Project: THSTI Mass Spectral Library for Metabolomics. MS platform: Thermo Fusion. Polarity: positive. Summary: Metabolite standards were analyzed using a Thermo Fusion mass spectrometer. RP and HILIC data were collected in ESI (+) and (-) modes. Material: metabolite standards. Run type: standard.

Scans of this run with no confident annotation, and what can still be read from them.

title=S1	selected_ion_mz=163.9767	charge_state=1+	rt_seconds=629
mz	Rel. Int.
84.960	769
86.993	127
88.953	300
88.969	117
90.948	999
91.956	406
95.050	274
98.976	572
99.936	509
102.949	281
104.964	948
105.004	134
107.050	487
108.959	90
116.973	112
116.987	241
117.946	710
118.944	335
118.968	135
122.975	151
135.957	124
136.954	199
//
Reads as inorganic or metal-containing ion.

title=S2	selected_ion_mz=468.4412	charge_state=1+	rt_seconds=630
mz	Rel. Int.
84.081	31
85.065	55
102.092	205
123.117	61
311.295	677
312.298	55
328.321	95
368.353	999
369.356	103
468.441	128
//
[M+H]+ of C29H57NO3; probably CCCCCCCCCCCCCCCCCC(=O)OCCN1C(C)(C)CC(O)CC1(C)C or a near isomer. Class: Fatty Acyls.
Fragment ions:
m/z 85.065 C5H9O+
m/z 102.092 C5H12NO+
m/z 123.117 C9H15+
m/z 311.295 C20H39O2+ (C9H19NO lost)
m/z 328.321 C20H42NO2+ (C9H16O lost)
m/z 368.353 C23H46NO2+ (C6H12O lost)
m/z 468.441 C29H58NO3+ (precursor)
Structure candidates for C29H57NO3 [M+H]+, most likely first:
CCCCCCCCCCCCCCCCCC(=O)OCCN1C(C)(C)CC(O)CC1(C)C, p=71%
none of these, p=29%

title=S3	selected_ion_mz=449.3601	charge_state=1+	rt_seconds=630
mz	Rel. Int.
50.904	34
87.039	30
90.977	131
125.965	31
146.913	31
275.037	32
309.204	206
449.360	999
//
Ion formula C26H50NaO4+; adduct and structure open. This scan alone may not settle the call.

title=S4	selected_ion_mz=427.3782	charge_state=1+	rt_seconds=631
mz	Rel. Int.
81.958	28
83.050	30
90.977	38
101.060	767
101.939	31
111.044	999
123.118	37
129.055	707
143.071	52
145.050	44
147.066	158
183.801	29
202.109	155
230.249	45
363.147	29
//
Likely formula C26H50O4 ([M+H]+, ion C26H51O4+). Class: Fatty Acyls.
Fragment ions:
m/z 101.060 C5H9O2+
m/z 111.044 C6H7O2+
m/z 129.055 C6H9O3+
m/z 143.071 C7H11O3+
m/z 145.050 C6H9O4+
m/z 147.066 C6H11O4+
Structure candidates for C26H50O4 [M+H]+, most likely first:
bis(8-methylnonyl) hexanedioate, CC(C)CCCCCCCOC(=O)CCCCC(=O)OCCCCCCCC(C)C, p=21%
didecyl hexanedioate, CCCCCCCCCCOC(=O)CCCCC(=O)OCCCCCCCCCC, p=8%
bis(5-methyl-2-propan-2-ylhexyl) hexanedioate, CC(C)CCC(COC(=O)CCCCC(=O)OCC(CCC(C)C)C(C)C)C(C)C, p=3%
none of these, p=68%

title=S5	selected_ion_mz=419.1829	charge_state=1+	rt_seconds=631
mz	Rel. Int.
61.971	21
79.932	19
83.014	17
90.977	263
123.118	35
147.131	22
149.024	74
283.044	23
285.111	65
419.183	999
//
Ion formula probably C24H28NaO5+. This ion alone may not settle the call.

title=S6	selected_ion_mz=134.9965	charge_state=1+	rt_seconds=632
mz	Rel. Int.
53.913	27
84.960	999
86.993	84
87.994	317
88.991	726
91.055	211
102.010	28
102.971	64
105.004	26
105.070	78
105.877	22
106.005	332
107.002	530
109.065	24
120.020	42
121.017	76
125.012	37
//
Likely calcium adduct ion: CaC2H7O4+.

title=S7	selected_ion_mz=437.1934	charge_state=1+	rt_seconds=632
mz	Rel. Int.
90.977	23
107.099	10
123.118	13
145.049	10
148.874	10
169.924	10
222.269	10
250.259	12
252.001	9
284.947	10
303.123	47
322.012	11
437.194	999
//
Ion formula probably C24H30NaO6+.

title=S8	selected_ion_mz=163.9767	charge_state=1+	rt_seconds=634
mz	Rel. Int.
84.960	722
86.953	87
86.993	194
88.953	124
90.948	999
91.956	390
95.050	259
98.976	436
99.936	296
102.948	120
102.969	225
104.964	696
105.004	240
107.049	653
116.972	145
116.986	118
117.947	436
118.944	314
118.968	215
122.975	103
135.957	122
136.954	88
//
Reads as inorganic or metal-containing ion.

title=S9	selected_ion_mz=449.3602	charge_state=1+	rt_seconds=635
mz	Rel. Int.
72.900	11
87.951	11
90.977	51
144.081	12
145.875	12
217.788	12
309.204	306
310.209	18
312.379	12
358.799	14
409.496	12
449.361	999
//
Likely formula C26H50O4 ([M+Na]+, ion C26H50NaO4+). This scan alone may not settle the call.
Fragment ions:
m/z 309.204 C16H30NaO4+ (C10H20 lost)
m/z 449.361 C26H50NaO4+ (precursor)
Structure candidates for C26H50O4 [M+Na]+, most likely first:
bis(8-methylnonyl) hexanedioate, CC(C)CCCCCCCOC(=O)CCCCC(=O)OCCCCCCCC(C)C, p=8%
didecyl hexanedioate, CCCCCCCCCCOC(=O)CCCCC(=O)OCCCCCCCCCC, p=4%
bis(2-propylheptyl) hexanedioate, CCCCCC(CCC)COC(=O)CCCCC(=O)OCC(CCC)CCCCC, p=3%
none of these, p=85%

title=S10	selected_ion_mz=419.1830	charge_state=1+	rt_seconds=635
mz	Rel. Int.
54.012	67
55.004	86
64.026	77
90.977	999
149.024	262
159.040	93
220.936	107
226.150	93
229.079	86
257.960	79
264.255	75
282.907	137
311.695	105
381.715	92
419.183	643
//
Ion formula probably C24H28NaO5+. This ion alone may not settle the call. Some main peaks are unassigned, so the spectrum may be mixed.

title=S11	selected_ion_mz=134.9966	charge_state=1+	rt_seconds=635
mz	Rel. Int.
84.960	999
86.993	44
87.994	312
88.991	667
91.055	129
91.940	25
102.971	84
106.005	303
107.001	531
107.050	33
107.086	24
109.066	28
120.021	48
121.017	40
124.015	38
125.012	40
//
Likely calcium adduct ion: CaC2H7O4+.

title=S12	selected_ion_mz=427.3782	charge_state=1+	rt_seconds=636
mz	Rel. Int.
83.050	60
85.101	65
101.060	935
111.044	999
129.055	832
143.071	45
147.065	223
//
Likely formula C26H50O4 ([M+H]+, ion C26H51O4+).
Fragment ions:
m/z 83.050 C5H7O+
m/z 85.101 C6H13+
m/z 101.060 C5H9O2+
m/z 111.044 C6H7O2+
m/z 129.055 C6H9O3+
m/z 143.071 C7H11O3+
m/z 147.065 C6H11O4+
Structure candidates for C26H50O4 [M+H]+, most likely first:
bis(8-methylnonyl) hexanedioate, CC(C)CCCCCCCOC(=O)CCCCC(=O)OCCCCCCCC(C)C, p=21%
didecyl hexanedioate, CCCCCCCCCCOC(=O)CCCCC(=O)OCCCCCCCCCC, p=8%
bis(5-methyl-2-propan-2-ylhexyl) hexanedioate, CC(C)CCC(COC(=O)CCCCC(=O)OCC(CCC(C)C)C(C)C)C(C)C, p=3%
none of these, p=68%

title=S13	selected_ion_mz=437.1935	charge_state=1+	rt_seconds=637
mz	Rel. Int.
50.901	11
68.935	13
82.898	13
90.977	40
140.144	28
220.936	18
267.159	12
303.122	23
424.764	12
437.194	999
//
Likely formula C24H30O6 ([M+Na]+, ion C24H30NaO6+).

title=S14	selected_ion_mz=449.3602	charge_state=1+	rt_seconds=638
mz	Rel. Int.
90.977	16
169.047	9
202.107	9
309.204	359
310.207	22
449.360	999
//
Likely formula C26H50O4 ([M+Na]+, ion C26H50NaO4+). This scan alone may not settle the call.
Fragment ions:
m/z 309.204 C16H30NaO4+ (C10H20 lost)
m/z 449.360 C26H50NaO4+ (precursor)
Structure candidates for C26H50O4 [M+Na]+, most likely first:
bis(8-methylnonyl) hexanedioate, CC(C)CCCCCCCOC(=O)CCCCC(=O)OCCCCCCCC(C)C, p=8%
didecyl hexanedioate, CCCCCCCCCCOC(=O)CCCCC(=O)OCCCCCCCCCC, p=4%
bis(2-propylheptyl) hexanedioate, CCCCCC(CCC)COC(=O)CCCCC(=O)OCC(CCC)CCCCC, p=3%
none of these, p=85%

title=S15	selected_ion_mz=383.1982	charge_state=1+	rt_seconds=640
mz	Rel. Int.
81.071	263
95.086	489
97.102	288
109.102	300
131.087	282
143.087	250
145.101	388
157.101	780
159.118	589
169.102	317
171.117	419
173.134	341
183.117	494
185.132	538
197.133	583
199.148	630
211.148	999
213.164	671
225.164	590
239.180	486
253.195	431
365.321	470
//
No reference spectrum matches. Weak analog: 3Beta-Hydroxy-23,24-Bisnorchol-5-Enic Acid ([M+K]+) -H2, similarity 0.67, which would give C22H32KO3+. Formula: undetermined. Small ions: 171.117 C13H15+, 157.101 C12H13+, 145.101 C11H13+, 109.102 C8H13+, 97.102 C7H13+, 95.086 C7H11+, 81.071 C6H9+.
